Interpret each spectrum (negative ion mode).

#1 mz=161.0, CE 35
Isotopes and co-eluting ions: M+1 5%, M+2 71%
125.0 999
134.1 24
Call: Tentative composition C6H3Cl2O-. May be an in-source fragment. It comes off at 56.8 min.

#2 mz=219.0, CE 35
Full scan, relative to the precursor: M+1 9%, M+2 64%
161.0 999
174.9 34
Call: Ion formula C8H5Cl2O3-; adduct and structure open. This scan alone may not settle the call. It comes off at 56.8 min.

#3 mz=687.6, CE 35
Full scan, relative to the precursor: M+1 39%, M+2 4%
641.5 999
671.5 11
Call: Likely inorganic or metal-containing ion. This scan alone may not settle the call. Confidence 0.78. It comes off at 56.8 min.

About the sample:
Listed for the study as a whole: Jatropha curcas, blank sample
Acquired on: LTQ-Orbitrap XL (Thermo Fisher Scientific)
Sample metadata: dev stage: stage 1 (female flower-buds); organism: Jatropha curcas; tissue: fruit; isolate: KDRI2022_SE15_JC0001
Study: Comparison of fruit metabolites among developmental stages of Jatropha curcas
